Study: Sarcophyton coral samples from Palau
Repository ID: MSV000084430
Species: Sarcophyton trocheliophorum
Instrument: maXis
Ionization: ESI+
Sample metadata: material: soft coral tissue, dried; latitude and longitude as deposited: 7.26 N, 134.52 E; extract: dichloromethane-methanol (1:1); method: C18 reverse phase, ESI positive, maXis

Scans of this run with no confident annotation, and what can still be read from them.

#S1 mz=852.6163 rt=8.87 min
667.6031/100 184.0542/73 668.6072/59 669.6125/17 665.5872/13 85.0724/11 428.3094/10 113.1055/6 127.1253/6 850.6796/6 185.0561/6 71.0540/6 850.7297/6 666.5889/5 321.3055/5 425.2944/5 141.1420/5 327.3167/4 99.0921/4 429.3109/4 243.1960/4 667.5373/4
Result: Ion formula probably C48H87NO9P+.

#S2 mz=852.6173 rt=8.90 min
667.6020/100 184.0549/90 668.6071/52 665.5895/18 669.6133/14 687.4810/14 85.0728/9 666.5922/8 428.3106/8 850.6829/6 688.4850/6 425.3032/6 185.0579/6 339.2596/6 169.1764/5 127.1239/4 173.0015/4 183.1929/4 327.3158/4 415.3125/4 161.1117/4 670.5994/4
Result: Ion formula probably C48H87NO9P+.

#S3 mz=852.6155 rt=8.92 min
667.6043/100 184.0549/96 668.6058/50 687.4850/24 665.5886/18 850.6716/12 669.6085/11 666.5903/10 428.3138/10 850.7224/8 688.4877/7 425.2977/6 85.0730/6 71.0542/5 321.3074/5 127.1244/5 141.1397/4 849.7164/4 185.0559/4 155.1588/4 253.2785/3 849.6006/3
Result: Ion formula probably C48H87NO9P+.

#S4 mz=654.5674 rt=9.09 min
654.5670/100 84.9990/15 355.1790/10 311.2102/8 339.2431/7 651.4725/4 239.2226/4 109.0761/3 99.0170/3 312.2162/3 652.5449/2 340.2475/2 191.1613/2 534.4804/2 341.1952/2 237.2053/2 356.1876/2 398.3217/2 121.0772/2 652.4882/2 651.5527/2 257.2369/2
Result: Fragments with one fitting formula: 109.0761 C6H9N2+. No confident formula. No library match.

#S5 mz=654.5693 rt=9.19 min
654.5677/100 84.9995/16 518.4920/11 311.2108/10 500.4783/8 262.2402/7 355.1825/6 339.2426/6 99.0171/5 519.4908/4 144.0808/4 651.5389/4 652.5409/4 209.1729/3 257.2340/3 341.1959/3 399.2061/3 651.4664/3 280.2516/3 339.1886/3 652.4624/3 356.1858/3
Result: Fragments with one fitting formula: 144.0808 C10H10N+. No confident formula. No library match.

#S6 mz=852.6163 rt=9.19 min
667.6032/100[C45H79O3+] 184.0546/85 668.6042/70 687.4834/23 669.6071/16 665.5884/13[C45H77O3+] 85.0723/9 850.7018/8 666.5948/8[C41H81NO3P+] 309.3016/8 243.1971/7 428.3094/7 850.6001/5 327.3176/5 99.0897/5 425.2987/5 849.7245/5 71.0544/5 426.2951/4 155.1570/4 185.0600/4 415.3167/4
Result: Ion formula probably C48H87NO9P+.

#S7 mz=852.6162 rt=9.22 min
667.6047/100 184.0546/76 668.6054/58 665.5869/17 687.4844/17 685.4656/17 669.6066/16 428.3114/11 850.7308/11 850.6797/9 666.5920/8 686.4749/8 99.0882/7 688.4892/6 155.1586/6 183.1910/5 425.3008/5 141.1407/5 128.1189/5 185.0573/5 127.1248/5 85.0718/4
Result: Ion formula probably C48H87NO9P+.

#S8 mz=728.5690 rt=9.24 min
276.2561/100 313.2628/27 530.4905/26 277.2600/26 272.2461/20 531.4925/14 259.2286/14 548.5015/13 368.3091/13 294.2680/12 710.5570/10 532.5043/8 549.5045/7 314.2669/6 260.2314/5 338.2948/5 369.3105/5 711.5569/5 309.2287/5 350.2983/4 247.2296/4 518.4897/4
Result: Ion formula probably C41H78NO9+. A better scan would help confirm this. Some main peaks are unassigned, so the spectrum may be mixed.

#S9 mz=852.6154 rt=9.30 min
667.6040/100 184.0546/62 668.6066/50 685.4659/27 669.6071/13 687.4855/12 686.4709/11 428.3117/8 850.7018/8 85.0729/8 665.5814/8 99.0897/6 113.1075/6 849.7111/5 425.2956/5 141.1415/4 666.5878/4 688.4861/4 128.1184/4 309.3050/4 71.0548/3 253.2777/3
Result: Ion formula probably C48H87NO9P+.

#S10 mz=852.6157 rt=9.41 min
667.6035/100[C45H79O3+] 184.0553/56 668.6085/44 687.4825/12 669.6110/12 665.5893/10[C45H77O3+] 85.0722/10 428.3073/8 850.7018/8 169.1729/6 113.1084/5 688.4866/5 849.5752/5 141.1435/4 127.1243/4 670.6104/4 666.5870/4 128.1219/4 429.3195/4 407.2881/4 99.0907/3 425.2963/3
Result: Ion formula probably C48H87NO9P+.

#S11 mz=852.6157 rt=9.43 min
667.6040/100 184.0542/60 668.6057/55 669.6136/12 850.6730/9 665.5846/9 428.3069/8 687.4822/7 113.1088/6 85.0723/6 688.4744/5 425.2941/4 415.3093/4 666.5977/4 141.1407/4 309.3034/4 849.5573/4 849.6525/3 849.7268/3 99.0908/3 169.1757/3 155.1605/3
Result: Ion formula probably C48H87NO9P+.

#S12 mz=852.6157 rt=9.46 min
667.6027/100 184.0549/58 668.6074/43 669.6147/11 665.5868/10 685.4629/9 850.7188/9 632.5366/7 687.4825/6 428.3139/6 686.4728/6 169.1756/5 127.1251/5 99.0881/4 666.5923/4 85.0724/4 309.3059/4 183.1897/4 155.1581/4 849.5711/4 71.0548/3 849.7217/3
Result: Ion formula probably C48H87NO9P+.

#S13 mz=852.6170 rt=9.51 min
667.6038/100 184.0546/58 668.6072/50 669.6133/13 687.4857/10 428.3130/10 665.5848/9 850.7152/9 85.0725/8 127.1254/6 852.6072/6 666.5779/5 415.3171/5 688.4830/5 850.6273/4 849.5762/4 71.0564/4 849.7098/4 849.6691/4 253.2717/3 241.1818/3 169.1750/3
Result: Ion formula probably C48H87NO9P+.

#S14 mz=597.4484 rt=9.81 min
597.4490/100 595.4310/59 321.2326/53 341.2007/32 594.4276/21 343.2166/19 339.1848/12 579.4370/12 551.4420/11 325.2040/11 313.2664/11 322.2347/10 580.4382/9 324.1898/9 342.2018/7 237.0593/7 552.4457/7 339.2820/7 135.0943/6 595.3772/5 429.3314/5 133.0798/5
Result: Neutral losses: H2O to 579.4370, CH2O2 to 551.4420. No confident formula. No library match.

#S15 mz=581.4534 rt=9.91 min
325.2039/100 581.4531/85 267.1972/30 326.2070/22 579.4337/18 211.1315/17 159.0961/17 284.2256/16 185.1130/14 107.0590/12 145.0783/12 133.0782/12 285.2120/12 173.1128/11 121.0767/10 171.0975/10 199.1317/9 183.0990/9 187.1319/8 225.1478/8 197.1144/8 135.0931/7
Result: No confident formula. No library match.

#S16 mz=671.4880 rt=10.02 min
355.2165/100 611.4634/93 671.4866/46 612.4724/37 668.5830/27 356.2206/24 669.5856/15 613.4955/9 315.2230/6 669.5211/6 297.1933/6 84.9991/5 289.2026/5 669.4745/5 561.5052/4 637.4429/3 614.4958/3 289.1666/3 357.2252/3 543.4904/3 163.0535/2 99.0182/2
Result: Ion formula probably C39H68NaO7+.

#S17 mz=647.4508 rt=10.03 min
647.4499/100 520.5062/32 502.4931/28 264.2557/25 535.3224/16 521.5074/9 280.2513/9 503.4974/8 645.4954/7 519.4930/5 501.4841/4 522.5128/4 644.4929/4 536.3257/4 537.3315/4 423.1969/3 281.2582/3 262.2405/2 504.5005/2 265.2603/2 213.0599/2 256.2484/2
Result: Ion formula probably C36H64NaO8+. A better scan would help confirm this.

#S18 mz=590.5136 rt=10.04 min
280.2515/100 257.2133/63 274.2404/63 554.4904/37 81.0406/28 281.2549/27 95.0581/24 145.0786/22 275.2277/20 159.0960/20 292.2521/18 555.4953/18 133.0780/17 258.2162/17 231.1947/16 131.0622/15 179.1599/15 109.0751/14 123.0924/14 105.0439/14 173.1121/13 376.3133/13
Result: Neutral losses: 2 H2O to 554.4904. No confident formula. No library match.

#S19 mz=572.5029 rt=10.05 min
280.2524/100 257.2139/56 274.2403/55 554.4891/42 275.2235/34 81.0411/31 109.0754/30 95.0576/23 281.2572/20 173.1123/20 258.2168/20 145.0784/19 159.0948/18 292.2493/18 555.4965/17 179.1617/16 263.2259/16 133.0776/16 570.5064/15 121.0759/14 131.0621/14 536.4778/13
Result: Fragments with one fitting formula: 121.0759 C7H9N2+, 109.0754 C6H9N2+. No confident formula. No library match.

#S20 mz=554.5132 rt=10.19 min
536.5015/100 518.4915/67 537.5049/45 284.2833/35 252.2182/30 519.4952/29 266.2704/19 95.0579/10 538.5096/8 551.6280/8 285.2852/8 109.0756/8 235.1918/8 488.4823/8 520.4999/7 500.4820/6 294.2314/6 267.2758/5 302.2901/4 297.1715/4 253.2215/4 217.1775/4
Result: Neutral losses: H2O to 536.5015, 2 H2O to 518.4915. Fragments with one fitting formula: 109.0756 C6H9N2+. No confident formula. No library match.

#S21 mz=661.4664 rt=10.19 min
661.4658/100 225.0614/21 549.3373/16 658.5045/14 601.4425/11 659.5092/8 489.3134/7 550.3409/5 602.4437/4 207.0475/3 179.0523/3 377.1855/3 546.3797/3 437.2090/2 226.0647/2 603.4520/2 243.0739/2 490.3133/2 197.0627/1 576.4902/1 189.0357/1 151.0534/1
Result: Ion formula probably C37H66NaO8+.

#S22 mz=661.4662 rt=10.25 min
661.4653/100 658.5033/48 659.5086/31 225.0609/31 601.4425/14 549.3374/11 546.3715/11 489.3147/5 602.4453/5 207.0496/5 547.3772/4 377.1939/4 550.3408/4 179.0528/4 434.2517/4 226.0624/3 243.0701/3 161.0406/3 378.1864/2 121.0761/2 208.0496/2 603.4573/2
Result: Ion formula probably C37H66NaO8+.
